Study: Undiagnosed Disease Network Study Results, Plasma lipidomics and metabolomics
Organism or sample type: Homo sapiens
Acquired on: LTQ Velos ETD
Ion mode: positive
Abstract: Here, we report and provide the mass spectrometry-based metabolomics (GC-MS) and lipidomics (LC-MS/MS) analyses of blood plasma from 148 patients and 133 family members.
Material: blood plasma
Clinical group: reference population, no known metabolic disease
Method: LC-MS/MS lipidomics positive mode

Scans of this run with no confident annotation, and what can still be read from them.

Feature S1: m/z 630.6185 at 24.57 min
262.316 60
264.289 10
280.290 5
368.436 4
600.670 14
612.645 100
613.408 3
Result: The ion is C42H80NO2+. A better scan would help confirm this. Some main peaks are unassigned, so the spectrum may be mixed.

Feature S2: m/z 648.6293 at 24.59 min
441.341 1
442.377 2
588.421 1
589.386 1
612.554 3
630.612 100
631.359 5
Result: Ion formula probably C42H82NO3+.

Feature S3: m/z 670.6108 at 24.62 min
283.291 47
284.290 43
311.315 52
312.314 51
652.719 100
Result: The ion is C42H81NNaO3+. This ion alone may not settle the call.

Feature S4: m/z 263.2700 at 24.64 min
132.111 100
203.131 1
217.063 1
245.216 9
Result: Ion formula probably C14H35N2O2+. A better scan would help confirm this.

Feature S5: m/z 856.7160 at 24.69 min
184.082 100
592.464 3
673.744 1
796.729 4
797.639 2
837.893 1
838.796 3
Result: Ion formula probably C50H99NO7P+. A better scan would help confirm this.

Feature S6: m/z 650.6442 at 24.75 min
95.085 3
266.285 21 C18H36N+
282.280 3
284.296 38 C18H38NO+
300.290 5 C18H38NO2+
302.306 7 C18H40NO2+
366.374 3
614.625 7 C42H80NO+ (2 H2O lost)
632.636 100 C42H82NO2+ (H2O lost)
650.646 13 C42H84NO3+ precursor
Result: Tentatively the lipid Cer 42:1;O2 (C42H83NO3, [M+H]+). (p = 0.67)

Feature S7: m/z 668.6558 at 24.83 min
264.269 35 C18H34N+
282.280 53 C18H36NO+
283.264 75 C18H35O2+
300.290 56 C18H38NO2+
311.295 78 C20H39O2+
318.301 24 C18H40NO3+
368.390 16 C24H50NO+
632.636 21 C42H82NO2+ (2 H2O lost)
650.646 100 C42H84NO3+ (H2O lost)
651.650 17
Result: Probably Cer 42:0;O3, C42H85NO4, as [M+H]+. (p = 0.75)

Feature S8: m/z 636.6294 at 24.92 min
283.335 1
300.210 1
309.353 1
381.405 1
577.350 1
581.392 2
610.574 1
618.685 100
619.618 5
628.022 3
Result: Ion formula probably C41H82NO3+. A better scan would help confirm this. Some main peaks are unassigned, so the spectrum may be mixed.

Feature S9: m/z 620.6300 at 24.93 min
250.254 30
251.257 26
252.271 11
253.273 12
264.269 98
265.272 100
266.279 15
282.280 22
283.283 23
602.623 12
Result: Likely inorganic or metal-containing ion. A better scan would help confirm this. (p = 0.78)

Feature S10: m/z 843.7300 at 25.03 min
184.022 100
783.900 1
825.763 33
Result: The ion is C49H100N2O6P+. A better scan would help confirm this. Some main peaks are unassigned, so the spectrum may be mixed.

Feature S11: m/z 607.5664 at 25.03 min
95.086 46 C7H11+
97.101 24 C7H13+
109.101 35 C8H13+
111.117 14 C8H15+
123.117 22 C9H15+
137.133 11 C10H17+
249.259 6 C18H33+
267.269 18 C18H35O+
268.300 6
607.567 100 C39H75O4+ precursor
Result: The ion is C39H75O4+. Class: Glycerolipids. (p = 1.00)

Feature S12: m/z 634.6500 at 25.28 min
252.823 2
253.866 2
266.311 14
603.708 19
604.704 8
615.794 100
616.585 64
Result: Ion formula probably C42H84NO2+. Some main peaks are unassigned, so the spectrum may be mixed.

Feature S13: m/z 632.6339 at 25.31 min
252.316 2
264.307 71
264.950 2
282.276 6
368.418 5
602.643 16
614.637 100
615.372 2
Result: Ion formula probably C42H82NO2+. A better scan would help confirm this. Some main peaks are unassigned, so the spectrum may be mixed.

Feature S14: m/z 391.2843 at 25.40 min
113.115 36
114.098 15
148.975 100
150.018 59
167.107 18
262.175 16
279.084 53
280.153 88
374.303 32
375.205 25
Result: Ion formula probably C24H39O4+. Some main peaks are unassigned, so the spectrum may be mixed.

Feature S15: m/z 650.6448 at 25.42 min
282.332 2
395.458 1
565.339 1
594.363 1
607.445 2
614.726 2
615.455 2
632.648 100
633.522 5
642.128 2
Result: The ion is C42H84NO3+. A better scan would help confirm this. Some main peaks are unassigned, so the spectrum may be mixed.
